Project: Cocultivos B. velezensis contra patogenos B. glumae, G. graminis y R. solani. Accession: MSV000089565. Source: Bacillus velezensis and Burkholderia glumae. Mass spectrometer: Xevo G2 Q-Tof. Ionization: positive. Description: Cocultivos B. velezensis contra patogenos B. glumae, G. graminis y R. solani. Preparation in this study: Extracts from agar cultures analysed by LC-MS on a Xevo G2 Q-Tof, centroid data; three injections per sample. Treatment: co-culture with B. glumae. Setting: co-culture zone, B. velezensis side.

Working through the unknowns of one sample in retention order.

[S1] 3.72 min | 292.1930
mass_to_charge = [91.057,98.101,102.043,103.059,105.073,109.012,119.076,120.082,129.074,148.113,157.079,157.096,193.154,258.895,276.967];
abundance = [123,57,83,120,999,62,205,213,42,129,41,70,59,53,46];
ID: C17H26NO3+; most likely C17H25NO3 as [M+H]+. No structure assigned. Much of the strong signal is not assigned to this ion.

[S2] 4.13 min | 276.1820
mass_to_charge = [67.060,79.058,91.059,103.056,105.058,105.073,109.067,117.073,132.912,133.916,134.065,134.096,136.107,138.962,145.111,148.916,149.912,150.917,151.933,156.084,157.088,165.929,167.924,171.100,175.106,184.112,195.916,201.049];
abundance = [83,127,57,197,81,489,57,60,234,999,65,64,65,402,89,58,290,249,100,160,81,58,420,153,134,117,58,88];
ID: Fragments with one fitting formula: 157.088 C8H13O3+.

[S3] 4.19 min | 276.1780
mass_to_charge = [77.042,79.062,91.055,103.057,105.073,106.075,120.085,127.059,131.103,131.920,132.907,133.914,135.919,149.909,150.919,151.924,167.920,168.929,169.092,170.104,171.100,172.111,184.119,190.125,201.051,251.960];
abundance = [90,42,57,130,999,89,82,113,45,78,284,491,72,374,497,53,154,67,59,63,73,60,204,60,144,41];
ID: Fragments with one fitting formula: 170.104 C6H12N5O+, 91.055 C7H7+.

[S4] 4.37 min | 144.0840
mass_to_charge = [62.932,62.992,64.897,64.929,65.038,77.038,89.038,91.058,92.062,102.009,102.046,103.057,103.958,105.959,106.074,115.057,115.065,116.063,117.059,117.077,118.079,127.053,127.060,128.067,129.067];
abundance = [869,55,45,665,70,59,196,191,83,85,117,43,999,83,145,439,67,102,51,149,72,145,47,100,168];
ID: Not annotated.

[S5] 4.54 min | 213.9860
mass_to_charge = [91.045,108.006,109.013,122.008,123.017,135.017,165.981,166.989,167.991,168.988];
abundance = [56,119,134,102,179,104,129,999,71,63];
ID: Precursor loses CH4S to 165.981. Candidate ion formulas, none certain: C4H8NO5S2+ (66% of fragment height).

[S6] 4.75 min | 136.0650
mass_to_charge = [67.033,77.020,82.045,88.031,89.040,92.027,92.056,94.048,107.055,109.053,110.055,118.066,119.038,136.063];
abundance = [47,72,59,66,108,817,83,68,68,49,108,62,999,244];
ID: Precursor loses NH3 to 119.038. Fragments with one fitting formula: 89.040 C7H5+. Candidate ion formulas, none certain: C4H11ClN3+ (44% of fragment height).

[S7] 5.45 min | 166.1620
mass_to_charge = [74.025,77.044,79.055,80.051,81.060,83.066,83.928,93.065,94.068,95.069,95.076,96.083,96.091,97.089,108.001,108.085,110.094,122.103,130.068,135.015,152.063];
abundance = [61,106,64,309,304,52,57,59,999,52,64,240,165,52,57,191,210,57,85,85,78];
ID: Not annotated.

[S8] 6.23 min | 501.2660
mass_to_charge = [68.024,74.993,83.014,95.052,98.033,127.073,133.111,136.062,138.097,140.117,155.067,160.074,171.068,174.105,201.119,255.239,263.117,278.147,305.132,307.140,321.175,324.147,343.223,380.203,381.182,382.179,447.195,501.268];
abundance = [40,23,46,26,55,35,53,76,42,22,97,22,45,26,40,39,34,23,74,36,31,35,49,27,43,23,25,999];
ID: Fragments with one fitting formula: 171.068 C9H7N4+, 83.014 C4H3O2+, 68.024 C2H2N3+.

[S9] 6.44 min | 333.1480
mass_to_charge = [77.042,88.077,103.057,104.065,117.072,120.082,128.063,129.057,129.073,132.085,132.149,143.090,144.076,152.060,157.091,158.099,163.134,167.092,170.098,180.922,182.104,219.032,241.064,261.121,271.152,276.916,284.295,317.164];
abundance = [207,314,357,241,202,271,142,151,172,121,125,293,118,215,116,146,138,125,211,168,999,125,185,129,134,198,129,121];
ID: Fragments with one fitting formula: 170.098 C12H12N+, 163.134 C8H19O3+, 120.082 C8H10N+, 88.077 C4H10NO+.

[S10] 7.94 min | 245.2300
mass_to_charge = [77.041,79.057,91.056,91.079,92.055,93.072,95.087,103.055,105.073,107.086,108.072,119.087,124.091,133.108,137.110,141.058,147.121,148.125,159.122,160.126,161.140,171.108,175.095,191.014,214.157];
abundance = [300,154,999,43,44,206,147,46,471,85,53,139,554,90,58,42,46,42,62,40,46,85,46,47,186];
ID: Unassigned.

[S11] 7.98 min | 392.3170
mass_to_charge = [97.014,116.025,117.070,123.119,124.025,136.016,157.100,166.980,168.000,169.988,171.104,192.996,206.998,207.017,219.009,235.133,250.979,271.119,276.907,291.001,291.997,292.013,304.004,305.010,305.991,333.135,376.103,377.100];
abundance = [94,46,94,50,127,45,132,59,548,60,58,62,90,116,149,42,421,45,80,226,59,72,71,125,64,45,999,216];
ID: The ion is C22H43NNaO3+. This ion alone may not settle the call. Much of the strong signal is not assigned to this ion.

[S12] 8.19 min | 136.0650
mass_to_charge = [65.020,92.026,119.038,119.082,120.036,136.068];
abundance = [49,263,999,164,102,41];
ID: Precursor loses NH3 to 119.038.

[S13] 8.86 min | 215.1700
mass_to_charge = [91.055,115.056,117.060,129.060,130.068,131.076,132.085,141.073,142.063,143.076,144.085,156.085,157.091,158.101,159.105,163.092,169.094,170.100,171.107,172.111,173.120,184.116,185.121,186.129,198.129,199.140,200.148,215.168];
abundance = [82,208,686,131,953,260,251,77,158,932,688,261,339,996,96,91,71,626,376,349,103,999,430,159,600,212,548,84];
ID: Not annotated.

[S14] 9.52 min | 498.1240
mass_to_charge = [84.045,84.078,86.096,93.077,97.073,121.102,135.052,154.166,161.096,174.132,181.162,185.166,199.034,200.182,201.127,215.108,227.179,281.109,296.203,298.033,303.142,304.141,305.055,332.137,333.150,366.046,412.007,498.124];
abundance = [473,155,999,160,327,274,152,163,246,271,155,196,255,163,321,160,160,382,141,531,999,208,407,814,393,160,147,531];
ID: Fragments with one fitting formula: 121.102 C9H13+, 84.045 C4H6NO+.

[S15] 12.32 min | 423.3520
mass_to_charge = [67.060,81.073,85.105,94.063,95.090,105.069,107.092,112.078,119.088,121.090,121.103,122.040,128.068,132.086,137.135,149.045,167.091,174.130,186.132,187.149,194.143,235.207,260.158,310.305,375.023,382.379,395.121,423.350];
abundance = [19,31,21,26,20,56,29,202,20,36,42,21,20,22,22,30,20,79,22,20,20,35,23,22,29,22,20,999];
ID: Fragments with one fitting formula: 121.103 C9H13+.

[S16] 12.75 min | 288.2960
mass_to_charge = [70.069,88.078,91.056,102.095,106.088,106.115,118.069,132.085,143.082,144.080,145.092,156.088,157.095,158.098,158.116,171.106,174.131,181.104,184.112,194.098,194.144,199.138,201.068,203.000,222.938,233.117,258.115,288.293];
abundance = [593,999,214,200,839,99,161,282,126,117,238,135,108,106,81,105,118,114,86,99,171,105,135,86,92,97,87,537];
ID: Unknown.

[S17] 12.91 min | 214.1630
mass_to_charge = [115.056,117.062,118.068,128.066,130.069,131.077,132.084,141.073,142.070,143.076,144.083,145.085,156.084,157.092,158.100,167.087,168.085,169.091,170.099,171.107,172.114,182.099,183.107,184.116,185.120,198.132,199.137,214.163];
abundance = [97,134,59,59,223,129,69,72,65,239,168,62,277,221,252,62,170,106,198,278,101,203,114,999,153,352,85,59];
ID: Precursor loses C3H6 to 172.114, C4H8 to 158.100.

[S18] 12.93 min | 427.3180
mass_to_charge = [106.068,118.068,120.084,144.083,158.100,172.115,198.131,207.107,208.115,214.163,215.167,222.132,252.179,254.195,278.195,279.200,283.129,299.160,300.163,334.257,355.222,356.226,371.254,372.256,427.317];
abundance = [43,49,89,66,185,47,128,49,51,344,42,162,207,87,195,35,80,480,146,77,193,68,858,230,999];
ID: Precursor loses C4H8 to 371.254. Candidate ion formulas, none certain: C27H43N2S+ (60% of fragment height).

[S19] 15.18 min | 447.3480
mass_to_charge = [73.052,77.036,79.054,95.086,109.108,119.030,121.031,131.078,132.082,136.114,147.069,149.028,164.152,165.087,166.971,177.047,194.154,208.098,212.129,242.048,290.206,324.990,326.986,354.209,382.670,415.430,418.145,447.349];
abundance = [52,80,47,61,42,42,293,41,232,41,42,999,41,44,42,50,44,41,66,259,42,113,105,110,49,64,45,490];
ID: Fragments with one fitting formula: 132.082 C9H10N+, 95.086 C7H11+.
